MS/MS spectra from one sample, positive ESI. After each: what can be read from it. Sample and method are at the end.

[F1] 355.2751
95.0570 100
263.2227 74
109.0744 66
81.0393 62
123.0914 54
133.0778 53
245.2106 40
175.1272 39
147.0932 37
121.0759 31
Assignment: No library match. No formula scored well. By mass alone: 123.0914 C7H11N2+, 121.0759 C7H9N2+. It comes off at 344 s.

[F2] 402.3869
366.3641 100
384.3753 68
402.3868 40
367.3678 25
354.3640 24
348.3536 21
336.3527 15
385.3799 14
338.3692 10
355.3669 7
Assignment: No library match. No formula scored well. Neutral losses: H2O to 384.3753, 2 H2O to 366.3641, 3 H2O to 348.3536, CH2O2 + H2O to 338.3692. It comes off at 357 s.

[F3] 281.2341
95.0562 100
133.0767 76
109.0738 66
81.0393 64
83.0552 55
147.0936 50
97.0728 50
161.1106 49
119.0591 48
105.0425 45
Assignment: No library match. No formula scored well. It comes off at 361 s.

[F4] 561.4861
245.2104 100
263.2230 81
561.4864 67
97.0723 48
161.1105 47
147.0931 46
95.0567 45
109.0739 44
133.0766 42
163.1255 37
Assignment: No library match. No formula scored well. It comes off at 361 s.

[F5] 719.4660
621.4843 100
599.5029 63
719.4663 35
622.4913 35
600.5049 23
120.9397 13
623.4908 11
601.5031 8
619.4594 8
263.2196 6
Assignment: Tentative composition C39H69NaO8P+. Confidence 0.51. It comes off at 384 s.
Fragment ions: 599.5029 = C37H68NaO4+; 621.4843 = C39H66NaO4+ loss of H3PO4; 622.4913 = C39H67NaO4+•; 719.4663 = C39H69NaO8P+ precursor

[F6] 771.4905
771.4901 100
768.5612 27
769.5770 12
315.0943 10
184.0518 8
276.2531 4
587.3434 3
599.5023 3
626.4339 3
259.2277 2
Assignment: Tentative composition C43H73NaO8P+. This ion alone may not settle the call. It comes off at 388 s.

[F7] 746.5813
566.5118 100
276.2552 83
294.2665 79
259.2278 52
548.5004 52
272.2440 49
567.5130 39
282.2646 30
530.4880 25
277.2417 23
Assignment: A weak lead: HexCer 35:1;O4, C41H79NO10, [M+H]+. It comes off at 391 s.

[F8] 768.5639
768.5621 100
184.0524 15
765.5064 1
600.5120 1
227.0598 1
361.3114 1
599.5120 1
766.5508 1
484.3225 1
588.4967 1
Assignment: Tentative composition C43H78NO10+. This scan alone may not settle the call. Confidence 0.72. It comes off at 392 s.
Fragment ions: 184.0524 = C12H8O2+•; 361.3114 = C24H41O2+; 588.4967 = C37H66NO4+; 600.5120 = C42H66NO+; 768.5621 = C43H78NO10+ precursor

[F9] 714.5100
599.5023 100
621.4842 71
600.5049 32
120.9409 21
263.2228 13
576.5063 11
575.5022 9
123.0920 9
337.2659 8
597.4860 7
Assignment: Likely the lipid PE 34:3 (C39H72NO8P, [M+H]+). This scan alone may not settle the call. Confidence 0.82. It comes off at 402 s.
Fragment ions: 263.2228 = C14H31O4+; 575.5022 = C37H67O4+; 621.4842 = C34H70O7P+ loss of C5H3NO

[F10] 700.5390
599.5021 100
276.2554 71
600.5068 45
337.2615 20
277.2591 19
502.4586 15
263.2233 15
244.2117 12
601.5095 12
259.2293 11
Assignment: Tentative composition C39H74NO9+. It comes off at 403 s.

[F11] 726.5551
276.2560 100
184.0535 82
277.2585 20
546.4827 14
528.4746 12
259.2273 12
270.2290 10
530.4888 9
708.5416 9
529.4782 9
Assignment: Tentative composition C41H76NO9+. This scan alone may not settle the call. It comes off at 408 s.

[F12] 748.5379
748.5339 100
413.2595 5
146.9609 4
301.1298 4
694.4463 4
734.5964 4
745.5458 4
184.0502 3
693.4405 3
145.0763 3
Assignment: Tentative composition C41H75NNaO9+. This ion alone may not settle the call. It comes off at 408 s.

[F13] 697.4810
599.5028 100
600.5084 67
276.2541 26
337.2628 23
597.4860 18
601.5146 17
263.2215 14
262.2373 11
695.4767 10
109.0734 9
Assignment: Likely the lipid PA 36:4 (C39H69O8P, [M+H]+). Confidence 0.77. It comes off at 413 s.
Fragment ions: 263.2215 = C14H31O4+; 597.4860 = C39H65O4+ loss of H5O4P; 599.5028 = C39H67O4+ loss of H3PO4; 600.5084 = C39H68O4+•

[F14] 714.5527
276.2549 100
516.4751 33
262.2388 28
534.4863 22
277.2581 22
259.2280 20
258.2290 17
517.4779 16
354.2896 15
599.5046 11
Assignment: Tentative composition C40H76NO9+. It comes off at 414 s.

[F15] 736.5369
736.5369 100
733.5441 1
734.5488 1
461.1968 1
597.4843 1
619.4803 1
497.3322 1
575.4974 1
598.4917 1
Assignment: Tentative composition C40H75NNaO9+. This ion alone may not settle the call. It comes off at 415 s.

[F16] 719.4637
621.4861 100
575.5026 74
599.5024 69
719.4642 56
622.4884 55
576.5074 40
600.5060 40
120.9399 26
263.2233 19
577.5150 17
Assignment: Ion C39H69NaO8P+, likely [M+Na]+ of C39H69O8P; structure open. Class: Glycerophospholipids. This scan alone may not settle the call. Confidence 0.84. It comes off at 419 s.
Fragment ions: 599.5024 = C37H68NaO4+; 621.4861 = C39H66NaO4+ loss of H3PO4; 719.4642 = C39H69NaO8P+ precursor

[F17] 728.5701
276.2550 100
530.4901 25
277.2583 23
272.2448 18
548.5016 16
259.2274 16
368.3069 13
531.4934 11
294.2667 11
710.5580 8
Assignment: Tentative composition C41H78NO9+. This scan alone may not settle the call. It comes off at 426 s.

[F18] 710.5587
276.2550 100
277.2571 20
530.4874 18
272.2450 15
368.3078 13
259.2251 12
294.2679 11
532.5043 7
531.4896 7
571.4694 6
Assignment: Tentative composition C41H76NO8+. This scan alone may not settle the call. It comes off at 428 s.

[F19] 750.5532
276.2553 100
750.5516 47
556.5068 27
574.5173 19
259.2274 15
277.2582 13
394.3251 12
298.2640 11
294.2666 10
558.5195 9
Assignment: Tentative composition C41H77NNaO9+. This scan alone may not settle the call. It comes off at 431 s.

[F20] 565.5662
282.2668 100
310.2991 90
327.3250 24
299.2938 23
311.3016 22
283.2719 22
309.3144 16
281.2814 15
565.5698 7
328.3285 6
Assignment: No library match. Ranked ion formulas (unconfirmed): C36H73N2O2+, score 0.62. Top candidate: [M+H]+ of C36H72N2O2. Under C36H73N2O2+: fragments: 327.3250 C21H43O2+, 309.3144 C21H41O+, 299.2938 C19H39O2+. It comes off at 441 s.

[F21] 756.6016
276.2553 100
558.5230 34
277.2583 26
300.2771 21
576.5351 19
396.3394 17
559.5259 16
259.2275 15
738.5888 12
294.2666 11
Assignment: Tentative composition C43H82NO9+. This scan alone may not settle the call. It comes off at 452 s.

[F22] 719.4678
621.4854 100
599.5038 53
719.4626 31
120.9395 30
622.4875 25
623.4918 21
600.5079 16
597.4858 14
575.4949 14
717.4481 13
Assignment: Tentative composition C39H69NaO8P+. Confidence 0.51. It comes off at 457 s.
Fragment ions: 597.4858 = C37H66NaO4+; 599.5038 = C37H68NaO4+; 621.4854 = C39H66NaO4+ loss of H3PO4; 719.4626 = C39H69NaO8P+ precursor

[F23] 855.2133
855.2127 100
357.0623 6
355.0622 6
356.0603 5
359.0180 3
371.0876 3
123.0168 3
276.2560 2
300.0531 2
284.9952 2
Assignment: Tentative composition C42H40NaO18+. Confidence 0.87. It comes off at 460 s.
Fragment ions: 284.9952 = C3H9O15+; 355.0622 = C13H16NaO10+; 371.0876 = C21H16NaO5+; 855.2127 = C42H40NaO18+ precursor

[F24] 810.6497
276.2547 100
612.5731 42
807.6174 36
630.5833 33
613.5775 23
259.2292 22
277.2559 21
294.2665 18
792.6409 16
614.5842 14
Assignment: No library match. No formula scored well. Neutral losses: C6H12O6 to 630.5833. It comes off at 485 s.

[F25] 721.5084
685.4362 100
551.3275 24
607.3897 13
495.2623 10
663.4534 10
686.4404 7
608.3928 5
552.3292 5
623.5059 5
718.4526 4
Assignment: Tentative composition C44H70N2O4P+. This ion alone may not settle the call. Some main peaks are unassigned, so the spectrum may be mixed. It comes off at 511 s.

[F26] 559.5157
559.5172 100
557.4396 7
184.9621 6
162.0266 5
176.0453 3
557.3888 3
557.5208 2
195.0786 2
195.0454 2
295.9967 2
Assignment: Likely inorganic or metal-containing ion. This scan alone may not settle the call. Confidence 0.78. It comes off at 514 s.

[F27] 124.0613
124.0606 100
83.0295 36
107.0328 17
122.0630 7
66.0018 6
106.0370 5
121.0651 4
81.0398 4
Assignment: Tentative composition C3H10NO4+. This scan alone may not settle the call. It comes off at 555 s.

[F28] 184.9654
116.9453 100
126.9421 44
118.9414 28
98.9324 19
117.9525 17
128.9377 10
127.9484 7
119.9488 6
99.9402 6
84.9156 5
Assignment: Likely inorganic or metal-containing ion. Confidence 0.80. It comes off at 561 s.

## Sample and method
Source: Butyriboletus autumniregius
Mass spectrometer: impact HD
Sample metadata: extract: methanol; setting: wild collected, mushroom festival, rural; material: mushroom fruiting body tissue
Project: Mount Pisgah Mushrooms 2019 Samples
